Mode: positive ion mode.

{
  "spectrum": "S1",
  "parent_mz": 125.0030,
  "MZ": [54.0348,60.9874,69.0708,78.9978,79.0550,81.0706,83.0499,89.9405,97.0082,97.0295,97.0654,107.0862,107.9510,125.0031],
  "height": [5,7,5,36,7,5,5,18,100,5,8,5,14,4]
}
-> Precursor loses CO to 97.0082, CH2O2 to 78.9978. Formula: undetermined. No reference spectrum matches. Eluted at 495 s.

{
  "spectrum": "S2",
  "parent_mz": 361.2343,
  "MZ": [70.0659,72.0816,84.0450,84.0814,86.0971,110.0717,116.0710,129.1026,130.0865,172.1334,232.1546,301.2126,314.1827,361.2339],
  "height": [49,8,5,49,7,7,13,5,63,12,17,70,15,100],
  "ion": ["C4H8N+","C4H10N+","C4H6NO+","C5H10N+","C5H12N+","","C5H10NO2+","C6H13N2O+","C6H12NO2+","C9H18NO2+","C11H22NO4+","C15H29N2O4+","","precursor"]
}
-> C17H33N2O6+; most likely C17H32N2O6 as [M+H]+. No structure assigned. Likely class: Carboxylic acids and derivatives. Eluted at 493 s.

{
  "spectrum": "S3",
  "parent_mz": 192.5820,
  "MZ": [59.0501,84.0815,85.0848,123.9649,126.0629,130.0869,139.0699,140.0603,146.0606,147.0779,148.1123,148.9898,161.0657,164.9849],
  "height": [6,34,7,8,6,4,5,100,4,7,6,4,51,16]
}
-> Formula: undetermined. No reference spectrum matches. Eluted at 491 s.

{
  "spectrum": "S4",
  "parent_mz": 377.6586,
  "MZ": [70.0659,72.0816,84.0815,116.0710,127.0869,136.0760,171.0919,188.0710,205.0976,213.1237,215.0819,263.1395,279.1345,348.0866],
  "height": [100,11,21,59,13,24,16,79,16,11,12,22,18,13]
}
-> By mass alone: 171.0919 C11H11N2+, 116.0710 C5H10NO2+, 84.0815 C5H10N+, 72.0816 C4H10N+, 70.0659 C4H8N+. Possible markers: 84.0815 (lysine or pipecolate immonium), 70.0659 (proline immonium). Formula: undetermined. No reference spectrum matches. Eluted at 492 s.

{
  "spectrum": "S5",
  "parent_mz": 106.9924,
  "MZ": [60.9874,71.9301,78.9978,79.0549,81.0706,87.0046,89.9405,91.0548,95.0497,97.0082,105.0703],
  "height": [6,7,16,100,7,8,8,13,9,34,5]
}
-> Precursor loses CO to 78.9978. Formula: undetermined. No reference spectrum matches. Eluted at 499 s.

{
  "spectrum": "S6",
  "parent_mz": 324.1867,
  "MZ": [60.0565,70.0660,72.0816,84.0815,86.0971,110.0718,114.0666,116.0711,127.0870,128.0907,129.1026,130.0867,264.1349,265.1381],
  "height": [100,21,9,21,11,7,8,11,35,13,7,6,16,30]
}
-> By mass alone: 116.0711 C5H10NO2+, 86.0971 C5H12N+, 84.0815 C5H10N+, 72.0816 C4H10N+, 70.0660 C4H8N+. Possible markers: 84.0815 (lysine or pipecolate immonium), 70.0660 (proline immonium). Formula: undetermined. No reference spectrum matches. Eluted at 499 s.

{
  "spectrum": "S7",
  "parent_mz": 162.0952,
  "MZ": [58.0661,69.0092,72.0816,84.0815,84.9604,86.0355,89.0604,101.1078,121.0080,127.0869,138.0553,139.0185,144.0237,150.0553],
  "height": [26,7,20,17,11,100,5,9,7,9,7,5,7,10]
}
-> By mass alone: 101.1078 C5H13N2+, 84.0815 C5H10N+, 72.0816 C4H10N+, 58.0661 C3H8N+. Possible markers: 84.0815 (lysine or pipecolate immonium). Formula: undetermined. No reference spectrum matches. Eluted at 499 s.

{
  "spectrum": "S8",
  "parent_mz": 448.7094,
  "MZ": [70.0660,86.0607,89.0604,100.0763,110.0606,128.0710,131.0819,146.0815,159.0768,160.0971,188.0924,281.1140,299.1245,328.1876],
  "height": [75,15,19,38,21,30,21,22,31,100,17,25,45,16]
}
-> By mass alone: 159.0768 C6H11N2O3+, 146.0815 C6H12NO3+, 131.0819 C5H11N2O2+, 110.0606 C6H8NO+, 100.0763 C5H10NO+, 89.0604 C4H9O2+, 86.0607 C4H8NO+, 70.0660 C4H8N+. Possible markers: 89.0604 (polyethylene glycol unit), 70.0660 (proline immonium). Formula: undetermined. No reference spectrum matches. Eluted at 493 s.

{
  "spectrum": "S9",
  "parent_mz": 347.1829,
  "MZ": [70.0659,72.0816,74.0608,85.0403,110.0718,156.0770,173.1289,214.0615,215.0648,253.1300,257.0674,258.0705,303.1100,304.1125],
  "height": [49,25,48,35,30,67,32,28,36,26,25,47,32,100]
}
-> By mass alone: 156.0770 C6H10N3O2+, 85.0403 C3H5N2O+, 74.0608 C3H8NO+, 72.0816 C4H10N+, 70.0659 C4H8N+. Possible markers: 70.0659 (proline immonium). Formula: undetermined. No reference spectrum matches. Eluted at 496 s.

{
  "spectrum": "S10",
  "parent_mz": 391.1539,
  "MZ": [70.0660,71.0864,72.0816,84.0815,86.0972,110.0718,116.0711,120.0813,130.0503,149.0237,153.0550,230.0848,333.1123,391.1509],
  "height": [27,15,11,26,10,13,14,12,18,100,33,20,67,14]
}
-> Tentative formulas, best first: C16H27N2O7S+ (score 0.57, explains 96%). If right, neutral C16H26N2O7S, [M+H]+. Assuming C16H27N2O7S+: peaks explained: 333.1123 C13H21N2O6S+, 230.0848 C10H16NO3S+, 153.0550 C8H9O3+, 149.0237 C8H5O3+, 130.0503 C5H8NO3+, 120.0813 C8H10N+, 116.0711 C5H10NO2+, 86.0972 C5H12N+, 84.0815 C5H10N+, 72.0816 C4H10N+, 71.0864 C5H11+, 70.0660 C4H8N+. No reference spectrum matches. Eluted at 495 s.

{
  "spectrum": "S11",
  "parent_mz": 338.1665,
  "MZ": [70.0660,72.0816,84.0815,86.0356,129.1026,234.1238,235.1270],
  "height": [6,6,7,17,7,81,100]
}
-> By mass alone: 84.0815 C5H10N+, 72.0816 C4H10N+, 70.0660 C4H8N+. Formula: undetermined. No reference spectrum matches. Eluted at 498 s.

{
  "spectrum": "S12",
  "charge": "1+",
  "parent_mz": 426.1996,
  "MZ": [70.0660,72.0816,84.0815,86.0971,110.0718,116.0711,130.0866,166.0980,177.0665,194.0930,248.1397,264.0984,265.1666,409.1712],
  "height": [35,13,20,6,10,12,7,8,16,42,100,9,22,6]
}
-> By mass alone: 166.0980 C8H12N3O+, 116.0711 C5H10NO2+, 86.0971 C5H12N+, 84.0815 C5H10N+, 72.0816 C4H10N+, 70.0660 C4H8N+. Possible markers: 84.0815 (lysine or pipecolate immonium), 70.0660 (proline immonium). Tentative formulas, best first: C18H28N5O7+ (score 0.27, explains 100%). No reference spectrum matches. Eluted at 496 s.

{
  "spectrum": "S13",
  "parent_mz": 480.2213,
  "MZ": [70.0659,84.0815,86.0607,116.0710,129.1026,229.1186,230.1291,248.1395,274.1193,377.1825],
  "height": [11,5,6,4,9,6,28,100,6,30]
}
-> By mass alone: 86.0607 C4H8NO+, 70.0659 C4H8N+. Formula: undetermined. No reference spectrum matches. Eluted at 496 s.

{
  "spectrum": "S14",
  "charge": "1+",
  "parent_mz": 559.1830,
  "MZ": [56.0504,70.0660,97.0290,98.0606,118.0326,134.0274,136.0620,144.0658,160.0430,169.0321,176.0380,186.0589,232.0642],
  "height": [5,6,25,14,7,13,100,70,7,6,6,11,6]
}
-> By mass alone: 144.0658 C6H10NO3+, 98.0606 C5H8NO+, 97.0290 C5H5O2+, 70.0660 C4H8N+. Formula: undetermined. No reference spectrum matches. Eluted at 491 s.

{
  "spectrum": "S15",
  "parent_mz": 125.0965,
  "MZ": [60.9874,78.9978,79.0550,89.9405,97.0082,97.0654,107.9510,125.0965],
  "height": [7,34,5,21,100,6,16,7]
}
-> Ion formula C8H13O+; adduct and structure open. This ion alone may not settle the call. Much of the strong signal is not assigned to this ion. Eluted at 499 s.

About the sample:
Species: Mus musculus
Mass spectrometer: Q-Exactive
Study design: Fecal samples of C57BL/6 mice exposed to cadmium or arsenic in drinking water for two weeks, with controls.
Medium: drinking water
Strain: C57BL/6
Material: feces
Method: nanoLC Q-Exactive positive DDA
Time: 2 weeks exposure
Title: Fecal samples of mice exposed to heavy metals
